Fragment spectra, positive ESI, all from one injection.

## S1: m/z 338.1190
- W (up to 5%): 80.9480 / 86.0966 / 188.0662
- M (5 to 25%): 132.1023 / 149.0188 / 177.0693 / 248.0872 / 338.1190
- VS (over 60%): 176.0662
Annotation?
Precursor loses C6H10O5 to 176.0662. Small ions: 132.1023 C6H14NO2+. Observed at 0.4 min.

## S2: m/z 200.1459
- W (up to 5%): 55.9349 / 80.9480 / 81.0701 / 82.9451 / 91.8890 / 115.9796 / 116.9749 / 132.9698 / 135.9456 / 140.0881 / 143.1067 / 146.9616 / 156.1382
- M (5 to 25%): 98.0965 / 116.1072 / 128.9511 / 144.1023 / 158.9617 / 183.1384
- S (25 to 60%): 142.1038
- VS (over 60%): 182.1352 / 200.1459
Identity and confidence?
Precursor loses H2O to 182.1352. Small ions: 98.0965 C6H12N+. Observed at 0.5 min.

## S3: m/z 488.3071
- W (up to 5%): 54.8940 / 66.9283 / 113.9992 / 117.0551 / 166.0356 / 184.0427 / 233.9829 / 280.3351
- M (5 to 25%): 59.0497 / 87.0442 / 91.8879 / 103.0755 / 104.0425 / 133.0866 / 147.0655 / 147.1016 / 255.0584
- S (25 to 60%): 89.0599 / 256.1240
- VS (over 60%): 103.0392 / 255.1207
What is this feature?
Best ion formula, uncertain: C21H46NO11+. This spectrum alone may not be enough to confirm it. Confidence 0.75. Observed at 3.0 min.
Peaks:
  59.0497 = C3H7O+
  87.0442 = C4H7O2+
  89.0599 = C4H9O2+
  103.0392 = C4H7O3+
  103.0755 = C5H11O2+
  117.0551 = C5H9O3+
  133.0866 = C6H13O3+
  147.0655 = C6H11O4+
  147.1016 = C7H15O3+
  166.0356 = C4H8NO6+

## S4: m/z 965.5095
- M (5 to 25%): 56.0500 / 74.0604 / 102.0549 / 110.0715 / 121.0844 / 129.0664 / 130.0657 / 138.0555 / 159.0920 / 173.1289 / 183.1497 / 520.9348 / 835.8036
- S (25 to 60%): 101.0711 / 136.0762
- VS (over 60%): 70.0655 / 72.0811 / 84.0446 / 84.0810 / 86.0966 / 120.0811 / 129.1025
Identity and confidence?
Small ions: 173.1289 C8H17N2O2+, 159.0920 C10H11N2+, 138.0555 C7H8NO2+, 136.0762 C8H10NO+, 130.0657 C9H8N+, 129.1025 C6H13N2O+, 129.0664 C5H9N2O2+, 120.0811 C8H10N+, 110.0715 C5H8N3+, 102.0549 C4H8NO2+, 101.0711 C4H9N2O+, 86.0966 C5H12N+, 84.0810 C5H10N+, 84.0446 C4H6NO+, 74.0604 C3H8NO+, 72.0811 C4H10N+, 70.0655 C4H8N+, 56.0500 C3H6N+. Commonly read as 136.0762 (tyrosine immonium), 120.0811 (phenylalanine immonium), 110.0715 (histidine immonium), though other structures fit. Observed at 4.3 min.

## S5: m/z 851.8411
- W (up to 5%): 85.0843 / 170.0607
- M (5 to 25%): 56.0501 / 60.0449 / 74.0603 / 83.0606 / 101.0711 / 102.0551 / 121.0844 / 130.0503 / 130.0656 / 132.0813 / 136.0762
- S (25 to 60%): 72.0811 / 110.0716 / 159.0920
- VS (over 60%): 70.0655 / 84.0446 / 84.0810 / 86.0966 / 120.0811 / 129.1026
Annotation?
Small ions: 159.0920 C10H11N2+, 136.0762 C8H10NO+, 132.0813 C9H10N+, 130.0656 C9H8N+, 130.0503 C5H8NO3+, 129.1026 C6H13N2O+, 120.0811 C8H10N+, 110.0716 C5H8N3+, 102.0551 C4H8NO2+, 101.0711 C4H9N2O+, 86.0966 C5H12N+, 84.0810 C5H10N+, 84.0446 C4H6NO+, 83.0606 C4H7N2+, 74.0603 C3H8NO+, 72.0811 C4H10N+, 70.0655 C4H8N+, 60.0449 C2H6NO+, 56.0501 C3H6N+. Commonly read as 159.0920 (tryptophan immonium), 136.0762 (tyrosine immonium), 130.0656 (indole methylene), though other structures fit. Observed at 4.4 min.

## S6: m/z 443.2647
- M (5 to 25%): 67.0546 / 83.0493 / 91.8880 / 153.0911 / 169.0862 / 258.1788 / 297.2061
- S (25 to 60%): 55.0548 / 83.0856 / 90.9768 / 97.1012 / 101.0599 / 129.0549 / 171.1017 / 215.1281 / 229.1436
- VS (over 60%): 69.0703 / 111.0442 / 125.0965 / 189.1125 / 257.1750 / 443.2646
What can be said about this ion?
Ion C23H39O8+, likely [M+H]+ of C23H38O8; structure open. Confidence 0.90. Observed at 4.6 min.
Peaks:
  55.0548 = C4H7+
  67.0546 = C5H7+
  69.0703 = C5H9+
  83.0493 = C5H7O+
  83.0856 = C6H11+
  97.1012 = C7H13+
  101.0599 = C5H9O2+
  111.0442 = C6H7O2+
  125.0965 = C8H13O+
  129.0549 = C6H9O3+
  153.0911 = C9H13O2+
  169.0862 = C9H13O3+
  171.1017 = C9H15O3+
  189.1125 = C9H17O4+
  215.1281 = C11H19O4+
  229.1436 = C12H21O4+
  257.1750 = C14H25O4+ (C9H14O4 lost)
  297.2061 = C17H29O4+ (C6H10O4 lost)
  443.2646 = C23H39O8+ (precursor)

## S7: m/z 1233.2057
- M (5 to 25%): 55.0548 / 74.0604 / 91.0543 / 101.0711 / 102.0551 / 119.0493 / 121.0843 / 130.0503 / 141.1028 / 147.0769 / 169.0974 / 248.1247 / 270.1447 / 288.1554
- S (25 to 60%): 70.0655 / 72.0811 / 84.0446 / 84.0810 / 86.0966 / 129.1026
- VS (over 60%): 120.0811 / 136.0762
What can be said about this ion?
Small ions: 169.0974 C8H13N2O2+, 147.0769 C5H11N2O3+, 141.1028 C7H13N2O+, 136.0762 C8H10NO+, 130.0503 C5H8NO3+, 129.1026 C6H13N2O+, 120.0811 C8H10N+, 102.0551 C4H8NO2+, 101.0711 C4H9N2O+, 91.0543 C7H7+, 86.0966 C5H12N+, 84.0810 C5H10N+, 84.0446 C4H6NO+, 74.0604 C3H8NO+, 72.0811 C4H10N+, 70.0655 C4H8N+, 55.0548 C4H7+. Commonly read as 136.0762 (tyrosine immonium), 120.0811 (phenylalanine immonium), 86.0966 (leucine or isoleucine immonium), though other structures fit. Observed at 4.6 min.

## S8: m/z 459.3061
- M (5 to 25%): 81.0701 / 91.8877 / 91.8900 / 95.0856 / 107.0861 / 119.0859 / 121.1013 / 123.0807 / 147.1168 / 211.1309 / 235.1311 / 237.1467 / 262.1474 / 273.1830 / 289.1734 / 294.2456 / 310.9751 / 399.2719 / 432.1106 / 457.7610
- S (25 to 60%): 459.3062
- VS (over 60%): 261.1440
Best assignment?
Small ions: 147.1168 C11H15+, 123.0807 C8H11O+, 121.1013 C9H13+, 119.0859 C9H11+, 107.0861 C8H11+, 95.0856 C7H11+, 81.0701 C6H9+. Observed at 6.5 min.

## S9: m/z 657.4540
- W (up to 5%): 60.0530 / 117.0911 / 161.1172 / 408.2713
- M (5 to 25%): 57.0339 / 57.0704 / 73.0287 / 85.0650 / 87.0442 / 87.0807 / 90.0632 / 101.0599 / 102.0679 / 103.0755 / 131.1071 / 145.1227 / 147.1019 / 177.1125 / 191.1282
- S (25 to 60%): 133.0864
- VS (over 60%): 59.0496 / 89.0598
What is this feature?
Small ions: 147.1019 C7H15O3+, 145.1227 C8H17O2+, 133.0864 C6H13O3+, 131.1071 C7H15O2+, 103.0755 C5H11O2+, 101.0599 C5H9O2+, 89.0598 C4H9O2+, 87.0807 C5H11O+, 87.0442 C4H7O2+, 85.0650 C5H9O+, 73.0287 C3H5O2+, 59.0496 C3H7O+, 57.0704 C4H9+, 57.0339 C3H5O+. Commonly read as 133.0864 (polyethylene glycol unit), 89.0598 (polyethylene glycol unit), though other structures fit. Observed at 6.9 min.

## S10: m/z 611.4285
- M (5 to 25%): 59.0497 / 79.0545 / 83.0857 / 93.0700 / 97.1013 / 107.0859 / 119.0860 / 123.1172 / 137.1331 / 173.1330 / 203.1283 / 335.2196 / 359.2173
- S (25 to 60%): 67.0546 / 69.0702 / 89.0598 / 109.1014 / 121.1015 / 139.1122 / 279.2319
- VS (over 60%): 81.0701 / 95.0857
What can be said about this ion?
Candidate ion formulas, none certain: C31H64O9P+ (score 0.30, explains 100%). Small ions: 173.1330 C13H17+, 139.1122 C9H15O+, 137.1331 C10H17+, 123.1172 C9H15+, 121.1015 C9H13+, 119.0860 C9H11+, 109.1014 C8H13+, 107.0859 C8H11+, 97.1013 C7H13+, 95.0857 C7H11+, 93.0700 C7H9+, 89.0598 C4H9O2+, 83.0857 C6H11+, 81.0701 C6H9+, 79.0545 C6H7+, 69.0702 C5H9+, 67.0546 C5H7+, 59.0497 C3H7O+. Commonly read as 89.0598 (polyethylene glycol unit), though other structures fit. Observed at 7.0 min.

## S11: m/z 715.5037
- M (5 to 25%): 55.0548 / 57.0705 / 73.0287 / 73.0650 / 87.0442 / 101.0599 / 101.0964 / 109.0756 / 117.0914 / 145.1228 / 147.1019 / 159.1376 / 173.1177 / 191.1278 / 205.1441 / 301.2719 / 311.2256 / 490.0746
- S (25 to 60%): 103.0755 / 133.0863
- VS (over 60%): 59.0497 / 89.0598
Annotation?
Candidate ion formulas, none certain: C38H72N2O8P+ (score 0.27, explains 94%). Small ions: 173.1177 C9H17O3+, 147.1019 C7H15O3+, 145.1228 C8H17O2+, 133.0863 C6H13O3+, 117.0914 C6H13O2+, 103.0755 C5H11O2+, 101.0964 C6H13O+, 101.0599 C5H9O2+, 89.0598 C4H9O2+, 87.0442 C4H7O2+, 73.0650 C4H9O+, 73.0287 C3H5O2+, 59.0497 C3H7O+, 57.0705 C4H9+, 55.0548 C4H7+. Commonly read as 133.0863 (polyethylene glycol unit), 89.0598 (polyethylene glycol unit), though other structures fit. Observed at 7.3 min.

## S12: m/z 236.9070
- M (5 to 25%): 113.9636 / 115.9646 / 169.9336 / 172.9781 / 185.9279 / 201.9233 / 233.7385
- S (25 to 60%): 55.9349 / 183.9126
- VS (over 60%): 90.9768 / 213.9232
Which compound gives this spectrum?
Reads as inorganic or metal-containing ion. Confidence 0.80. Observed at 9.2 min.

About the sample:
Sample origin: Homo sapiens
Instrument: Q Exactive
Study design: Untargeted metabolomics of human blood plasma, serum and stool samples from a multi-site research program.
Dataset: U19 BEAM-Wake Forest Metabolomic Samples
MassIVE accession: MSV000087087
